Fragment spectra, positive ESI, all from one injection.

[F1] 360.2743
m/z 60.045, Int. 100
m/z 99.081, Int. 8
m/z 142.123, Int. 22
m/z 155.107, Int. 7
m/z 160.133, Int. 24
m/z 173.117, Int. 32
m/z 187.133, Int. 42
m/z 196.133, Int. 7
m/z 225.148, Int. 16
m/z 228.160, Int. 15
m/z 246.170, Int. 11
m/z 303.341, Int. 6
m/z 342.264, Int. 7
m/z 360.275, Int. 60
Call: Likely formula C19H37NO5 ([M+H]+, ion C19H38NO5+). (p = 0.85). Retention 8.8 min.
Peak formulas, by exact mass: m/z 360.275 C19H38NO5+ (precursor) | m/z 342.264 C19H36NO4+ (loss of H2O) | m/z 246.170 C12H24NO4+ (loss of C7H14O) | m/z 228.160 C12H22NO3+ (loss of C7H16O2) | m/z 196.133 C11H18NO2+ (loss of C8H20O3) | m/z 187.133 C10H19O3+ (loss of C9H19NO2) | m/z 173.117 C9H17O3+ (loss of C10H21NO2) | m/z 160.133 C8H18NO2+ | m/z 155.107 C9H15O2+ | m/z 142.123 C8H16NO+ | m/z 99.081 C6H11O+ | m/z 60.045 C2H6NO+

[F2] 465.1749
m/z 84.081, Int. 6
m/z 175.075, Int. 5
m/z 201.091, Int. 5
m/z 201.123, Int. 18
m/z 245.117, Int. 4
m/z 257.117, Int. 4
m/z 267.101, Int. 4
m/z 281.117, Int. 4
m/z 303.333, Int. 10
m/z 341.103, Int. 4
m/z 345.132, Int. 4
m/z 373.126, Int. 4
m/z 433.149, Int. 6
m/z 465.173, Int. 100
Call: Neutral losses: CH4O to 433.149. Fragments with one fitting formula: 84.081 C5H10N+. Possible markers: 84.081 (lysine or pipecolate immonium). Retention 9.1 min.

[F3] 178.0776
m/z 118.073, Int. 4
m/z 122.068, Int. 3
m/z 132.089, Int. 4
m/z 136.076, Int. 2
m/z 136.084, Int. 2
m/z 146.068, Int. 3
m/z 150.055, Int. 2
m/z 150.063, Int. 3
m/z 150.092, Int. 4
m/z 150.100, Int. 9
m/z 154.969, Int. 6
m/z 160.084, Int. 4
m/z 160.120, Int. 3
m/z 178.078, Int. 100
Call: Not annotated. Retention 9.2 min.

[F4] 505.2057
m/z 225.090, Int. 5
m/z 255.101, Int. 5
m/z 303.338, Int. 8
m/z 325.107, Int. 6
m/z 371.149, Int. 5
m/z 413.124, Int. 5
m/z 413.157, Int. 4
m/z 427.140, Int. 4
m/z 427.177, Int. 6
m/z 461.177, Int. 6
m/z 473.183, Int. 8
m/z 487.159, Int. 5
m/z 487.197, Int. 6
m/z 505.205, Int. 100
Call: Ion formula probably C26H33O10+. This scan alone may not settle the call. (p = 0.76). Retention 9.0 min.
Peak formulas, by exact mass: m/z 505.205 C26H33O10+ (precursor) | m/z 487.197 C26H31O9+ (loss of H2O) | m/z 473.183 C25H29O9+ (loss of CH4O) | m/z 427.177 C24H27O7+ (loss of C2H6O3) | m/z 427.140 C23H23O8+ (loss of C3H10O2) | m/z 371.149 C21H23O6+ (loss of C5H10O4) | m/z 325.107 C19H17O5+ (loss of C7H16O5) | m/z 255.101 C16H15O3+

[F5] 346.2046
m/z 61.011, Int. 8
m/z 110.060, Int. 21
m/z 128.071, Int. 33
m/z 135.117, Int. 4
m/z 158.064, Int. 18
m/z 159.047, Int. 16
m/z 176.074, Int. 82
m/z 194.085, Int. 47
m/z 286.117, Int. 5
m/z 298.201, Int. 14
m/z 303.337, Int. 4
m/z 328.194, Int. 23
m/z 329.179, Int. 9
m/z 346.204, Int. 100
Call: Ion formula probably C17H32NO4S+. This scan alone may not settle the call. (p = 0.83). Retention 9.1 min.
Peak formulas, by exact mass: m/z 346.204 C17H32NO4S+ (precursor) | m/z 329.179 C17H29O4S+ (loss of NH3) | m/z 328.194 C17H30NO3S+ (loss of H2O) | m/z 298.201 C16H28NO4+ (loss of CH4S) | m/z 194.085 C7H16NO3S+ (loss of C10H16O) | m/z 176.074 C7H14NO2S+ (loss of C10H18O2) | m/z 159.047 C7H11O2S+ (loss of C10H21NO2) | m/z 158.064 C7H12NOS+ (loss of C10H20O3) | m/z 135.117 C10H15+ | m/z 128.071 C6H10NO2+ | m/z 110.060 C6H8NO+ | m/z 61.011 C2H5S+

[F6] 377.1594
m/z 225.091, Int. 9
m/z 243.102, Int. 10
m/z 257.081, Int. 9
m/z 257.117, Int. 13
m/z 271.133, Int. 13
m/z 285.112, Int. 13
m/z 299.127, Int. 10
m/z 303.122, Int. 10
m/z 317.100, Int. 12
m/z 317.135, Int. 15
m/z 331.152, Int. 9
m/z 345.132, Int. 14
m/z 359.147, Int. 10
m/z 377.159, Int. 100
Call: Likely formula C20H24O7 ([M+H]+, ion C20H25O7+). (p = 0.83). Retention 9.0 min.
Peak formulas, by exact mass: m/z 377.159 C20H25O7+ (precursor) | m/z 285.112 C17H17O4+ (loss of C3H8O3) | m/z 271.133 C17H19O3+ (loss of C3H6O4) | m/z 257.117 C16H17O3+ (loss of C4H8O4) | m/z 257.081 C15H13O4+ (loss of C5H12O3) | m/z 243.102 C15H15O3+ (loss of C5H10O4) | m/z 225.091 C15H13O2+ (loss of C5H12O5)

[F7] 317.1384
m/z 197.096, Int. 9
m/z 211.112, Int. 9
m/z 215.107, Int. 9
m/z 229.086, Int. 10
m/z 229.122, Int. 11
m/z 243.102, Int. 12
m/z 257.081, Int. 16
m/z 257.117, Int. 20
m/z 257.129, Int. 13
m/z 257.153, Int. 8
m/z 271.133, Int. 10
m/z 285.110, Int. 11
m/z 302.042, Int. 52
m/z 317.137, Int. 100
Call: Neutral losses: CH2O2 to 271.133, C2H4O2 to 257.117. Retention 8.8 min.

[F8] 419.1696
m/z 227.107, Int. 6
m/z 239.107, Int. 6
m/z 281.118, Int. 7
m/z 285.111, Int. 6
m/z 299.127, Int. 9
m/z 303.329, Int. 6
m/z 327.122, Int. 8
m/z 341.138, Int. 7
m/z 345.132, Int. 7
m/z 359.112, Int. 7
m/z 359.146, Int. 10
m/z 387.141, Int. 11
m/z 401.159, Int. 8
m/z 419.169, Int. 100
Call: Composition C22H27O8+; not identified further. (p = 0.95). Retention 8.9 min.
Peak formulas, by exact mass: m/z 419.169 C22H27O8+ (precursor) | m/z 401.159 C22H25O7+ (loss of H2O) | m/z 359.112 C19H19O7+ (loss of C3H8O) | m/z 341.138 C20H21O5+ (loss of C2H6O3) | m/z 281.118 C18H17O3+ (loss of C4H10O5) | m/z 239.107 C16H15O2+ (loss of C6H12O6) | m/z 227.107 C15H15O2+ (loss of C7H12O6)

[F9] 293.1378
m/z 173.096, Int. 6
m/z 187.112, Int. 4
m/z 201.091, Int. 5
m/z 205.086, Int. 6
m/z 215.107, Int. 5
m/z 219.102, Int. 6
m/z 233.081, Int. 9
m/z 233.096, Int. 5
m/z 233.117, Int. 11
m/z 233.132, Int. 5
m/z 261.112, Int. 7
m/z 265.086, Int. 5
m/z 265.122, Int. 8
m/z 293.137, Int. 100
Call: Neutral losses: CH4O to 261.112, C2H4O2 to 233.117. Retention 8.8 min.

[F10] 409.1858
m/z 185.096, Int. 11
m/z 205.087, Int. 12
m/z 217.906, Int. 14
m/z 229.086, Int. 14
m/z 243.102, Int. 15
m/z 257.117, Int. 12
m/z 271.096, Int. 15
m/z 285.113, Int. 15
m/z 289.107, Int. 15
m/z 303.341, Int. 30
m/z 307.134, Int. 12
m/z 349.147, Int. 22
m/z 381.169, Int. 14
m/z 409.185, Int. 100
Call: Ion formula probably C21H29O8+. Retention 9.1 min.

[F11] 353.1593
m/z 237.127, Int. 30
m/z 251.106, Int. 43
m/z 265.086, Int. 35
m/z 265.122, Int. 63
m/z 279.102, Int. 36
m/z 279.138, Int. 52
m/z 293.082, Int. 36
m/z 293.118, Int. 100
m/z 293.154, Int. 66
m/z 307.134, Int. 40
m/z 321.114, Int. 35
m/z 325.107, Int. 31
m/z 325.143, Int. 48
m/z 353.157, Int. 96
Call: Composition C18H25O7+; not identified further. This ion alone may not settle the call. Retention 9.0 min.

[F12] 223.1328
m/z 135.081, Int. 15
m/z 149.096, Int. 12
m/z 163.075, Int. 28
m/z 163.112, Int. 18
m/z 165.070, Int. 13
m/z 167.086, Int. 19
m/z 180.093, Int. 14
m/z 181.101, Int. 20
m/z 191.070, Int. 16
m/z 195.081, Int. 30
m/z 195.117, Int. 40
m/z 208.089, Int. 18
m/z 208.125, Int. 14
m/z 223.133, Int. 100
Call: Likely formula C13H18O3 ([M+H]+, ion C13H19O3+). Retention 8.8 min.

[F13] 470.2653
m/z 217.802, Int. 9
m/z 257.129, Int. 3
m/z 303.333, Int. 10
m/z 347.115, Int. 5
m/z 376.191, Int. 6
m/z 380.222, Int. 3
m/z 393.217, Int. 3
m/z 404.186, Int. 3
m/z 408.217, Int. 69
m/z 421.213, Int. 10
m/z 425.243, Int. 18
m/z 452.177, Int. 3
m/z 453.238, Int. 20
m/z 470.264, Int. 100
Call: Neutral losses: NH3 to 453.238, CH3NO to 425.243. Formula candidates: C26H36N3O5+ (score 0.78, explains 70%). Under C26H36N3O5+: main product ions: 453.238 C26H33N2O5+, 425.243 C25H33N2O4+, 421.213 C25H29N2O4+, 408.217 C25H30NO4+, 393.217 C24H29N2O3+, 380.222 C24H30NO3+, 376.191 C24H26NO3+, 257.129 C15H17N2O2+. Retention 9.1 min.

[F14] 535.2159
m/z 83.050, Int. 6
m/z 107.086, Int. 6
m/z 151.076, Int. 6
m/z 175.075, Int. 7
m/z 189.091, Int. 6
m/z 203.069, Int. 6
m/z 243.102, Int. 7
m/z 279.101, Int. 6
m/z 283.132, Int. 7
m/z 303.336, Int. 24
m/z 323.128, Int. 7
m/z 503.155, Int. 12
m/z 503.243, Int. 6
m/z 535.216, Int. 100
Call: Fragments with one fitting formula: 107.086 C8H11+, 83.050 C5H7O+. Retention 8.8 min.

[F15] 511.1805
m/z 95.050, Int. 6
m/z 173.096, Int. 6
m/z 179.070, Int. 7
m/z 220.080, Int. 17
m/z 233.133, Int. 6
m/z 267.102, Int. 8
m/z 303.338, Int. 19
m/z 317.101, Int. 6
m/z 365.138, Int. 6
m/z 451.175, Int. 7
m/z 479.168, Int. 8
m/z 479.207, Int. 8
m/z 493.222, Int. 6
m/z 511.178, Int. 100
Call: Fragments with one fitting formula: 95.050 C6H7O+. Retention 8.9 min.

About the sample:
Listed for the study as a whole: Synechococcus, environmental samples
Mass spectrometer: Orbitrap QExactive HF
Preparation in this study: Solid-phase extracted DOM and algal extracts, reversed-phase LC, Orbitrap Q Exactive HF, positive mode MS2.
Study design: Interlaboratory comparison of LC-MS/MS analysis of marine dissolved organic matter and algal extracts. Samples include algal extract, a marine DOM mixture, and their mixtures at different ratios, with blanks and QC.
Material: mixture of algal extract and marine DOM
Dataset: DOM Interlab-LCMS 2021 - lab15
Accession: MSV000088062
